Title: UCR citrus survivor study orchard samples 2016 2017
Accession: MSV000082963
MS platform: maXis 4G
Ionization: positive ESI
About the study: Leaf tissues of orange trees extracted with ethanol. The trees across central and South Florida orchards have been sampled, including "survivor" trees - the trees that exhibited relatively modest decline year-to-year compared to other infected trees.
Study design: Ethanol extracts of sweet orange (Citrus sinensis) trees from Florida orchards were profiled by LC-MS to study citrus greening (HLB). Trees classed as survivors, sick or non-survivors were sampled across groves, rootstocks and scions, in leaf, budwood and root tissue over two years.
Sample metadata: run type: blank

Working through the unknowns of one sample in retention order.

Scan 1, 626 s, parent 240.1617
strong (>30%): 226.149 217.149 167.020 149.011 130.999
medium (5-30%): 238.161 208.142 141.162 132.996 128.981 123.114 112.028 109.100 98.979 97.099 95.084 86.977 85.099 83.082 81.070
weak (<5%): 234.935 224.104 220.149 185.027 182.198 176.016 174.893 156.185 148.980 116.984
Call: No confident formula. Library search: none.

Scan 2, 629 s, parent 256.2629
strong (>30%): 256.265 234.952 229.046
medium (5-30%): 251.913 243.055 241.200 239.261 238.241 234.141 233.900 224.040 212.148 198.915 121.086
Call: Tentative composition C16H34NO+. A better scan would help confirm this. Much of the strong signal is not assigned to this ion.

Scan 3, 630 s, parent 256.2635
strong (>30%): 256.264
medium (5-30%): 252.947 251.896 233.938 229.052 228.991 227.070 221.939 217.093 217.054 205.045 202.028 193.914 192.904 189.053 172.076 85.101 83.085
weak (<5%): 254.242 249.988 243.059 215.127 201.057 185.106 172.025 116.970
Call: Tentative composition C16H34NO+.

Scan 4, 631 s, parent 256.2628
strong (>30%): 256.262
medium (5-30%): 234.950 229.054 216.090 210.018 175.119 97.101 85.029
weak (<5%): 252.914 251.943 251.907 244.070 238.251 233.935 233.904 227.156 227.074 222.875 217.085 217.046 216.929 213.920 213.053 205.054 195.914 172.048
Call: Tentative composition C16H34NO+.

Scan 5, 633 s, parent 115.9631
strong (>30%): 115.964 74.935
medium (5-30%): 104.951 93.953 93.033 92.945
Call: Likely inorganic or metal-containing ion. Estimated probability 0.80.

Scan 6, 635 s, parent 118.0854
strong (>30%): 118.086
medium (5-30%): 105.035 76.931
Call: Composition C5H12NO2+; not identified further. A better scan would help confirm this.

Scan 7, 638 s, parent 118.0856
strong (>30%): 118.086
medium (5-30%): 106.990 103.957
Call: Tentative composition C5H12NO2+.

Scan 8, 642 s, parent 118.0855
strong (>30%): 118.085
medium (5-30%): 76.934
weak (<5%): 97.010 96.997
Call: Tentative composition C5H12NO2+. A better scan would help confirm this.
